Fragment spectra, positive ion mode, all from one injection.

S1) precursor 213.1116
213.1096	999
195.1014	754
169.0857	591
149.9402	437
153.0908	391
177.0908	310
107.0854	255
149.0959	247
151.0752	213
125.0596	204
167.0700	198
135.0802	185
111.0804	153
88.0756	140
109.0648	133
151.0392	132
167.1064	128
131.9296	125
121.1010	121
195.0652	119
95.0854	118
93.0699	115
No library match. No confident formula. Mass differences fit H2O to 195.1014, 2 H2O to 177.0908, C2H4O2 to 153.0908, CH2O2 + H2O to 149.0959. By mass alone: 149.0959 C10H13O+, 135.0802 C9H11O+, 125.0596 C7H9O2+, 111.0804 C7H11O+, 109.0648 C7H9O+, 107.0854 C8H11+, 95.0854 C7H11+, 88.0756 C4H10NO+. Retention 64 s.

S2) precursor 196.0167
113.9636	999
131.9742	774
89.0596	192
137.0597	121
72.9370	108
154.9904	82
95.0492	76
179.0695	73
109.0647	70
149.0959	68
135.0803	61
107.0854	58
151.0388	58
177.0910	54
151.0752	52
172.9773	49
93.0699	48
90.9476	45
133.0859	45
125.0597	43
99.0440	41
Reads as iron adduct ion (FeC6H10N3O+). (p = 0.73). Retention 60 s.

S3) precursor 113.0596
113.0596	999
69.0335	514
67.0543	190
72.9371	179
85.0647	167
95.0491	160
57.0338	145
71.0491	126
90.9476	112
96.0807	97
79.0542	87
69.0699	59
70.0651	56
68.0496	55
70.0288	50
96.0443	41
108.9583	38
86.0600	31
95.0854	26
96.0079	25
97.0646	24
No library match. No confident formula. Mass differences fit H2O to 95.0491, CO to 85.0647, C2H2O to 71.0491, CH2O2 to 67.0543. By mass alone: 95.0491 C6H7O+, 85.0647 C5H9O+, 79.0542 C6H7+, 71.0491 C4H7O+, 69.0699 C5H9+, 69.0335 C4H5O+, 67.0543 C5H7+, 57.0338 C3H5O+. Retention 63 s.

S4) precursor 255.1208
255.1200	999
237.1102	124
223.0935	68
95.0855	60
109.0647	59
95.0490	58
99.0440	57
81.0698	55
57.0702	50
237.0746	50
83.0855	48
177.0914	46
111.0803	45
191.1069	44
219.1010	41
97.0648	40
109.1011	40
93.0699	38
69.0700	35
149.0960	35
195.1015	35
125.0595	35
Tentative composition C11H20NaO5+. This scan alone may not settle the call. (p = 0.67). Retention 61 s.

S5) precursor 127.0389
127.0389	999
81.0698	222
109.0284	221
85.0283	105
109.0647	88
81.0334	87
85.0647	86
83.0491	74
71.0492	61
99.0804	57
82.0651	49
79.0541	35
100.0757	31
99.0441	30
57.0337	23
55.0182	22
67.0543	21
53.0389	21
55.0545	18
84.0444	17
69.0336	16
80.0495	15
Main product ions: 109.0284 C6H5O2+, 85.0283 C4H5O2+, 83.0491 C5H7O+, 81.0334 C5H5O+. Composition C6H7O3+; not identified further. (p = 1.00). Retention 63 s.

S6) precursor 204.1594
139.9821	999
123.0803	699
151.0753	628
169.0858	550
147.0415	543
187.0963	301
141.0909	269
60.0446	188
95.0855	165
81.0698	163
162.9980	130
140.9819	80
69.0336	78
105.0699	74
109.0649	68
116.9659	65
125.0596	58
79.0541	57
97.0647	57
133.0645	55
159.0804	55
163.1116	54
Tentative composition C10H22NO3+. This scan alone may not settle the call. Some main peaks are unassigned, so the spectrum may be mixed. Retention 62 s.

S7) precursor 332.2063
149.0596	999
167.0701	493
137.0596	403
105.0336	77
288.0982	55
C16H30NO6+; most likely C16H26O6 as [M+NH4]+. No structure assigned. This scan alone may not settle the call. (p = 0.72). Retention 65 s.

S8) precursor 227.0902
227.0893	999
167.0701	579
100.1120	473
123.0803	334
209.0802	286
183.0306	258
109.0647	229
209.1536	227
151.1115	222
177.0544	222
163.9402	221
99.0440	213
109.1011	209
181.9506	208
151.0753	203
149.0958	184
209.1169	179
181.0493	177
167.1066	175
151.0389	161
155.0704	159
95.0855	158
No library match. No confident formula. Mass differences fit H2O to 209.0802, C2H6O to 181.0493, C2H4O2 to 167.0701. By mass alone: 167.1066 C10H15O2+, 155.0704 C8H11O3+, 151.1115 C10H15O+, 151.0753 C9H11O2+, 149.0958 C10H13O+, 109.1011 C8H13+, 109.0647 C7H9O+, 99.0440 C5H7O2+. Retention 66 s.

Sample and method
Source given for the study: built environment
Mass spectrometer: Q Exactive
Preparation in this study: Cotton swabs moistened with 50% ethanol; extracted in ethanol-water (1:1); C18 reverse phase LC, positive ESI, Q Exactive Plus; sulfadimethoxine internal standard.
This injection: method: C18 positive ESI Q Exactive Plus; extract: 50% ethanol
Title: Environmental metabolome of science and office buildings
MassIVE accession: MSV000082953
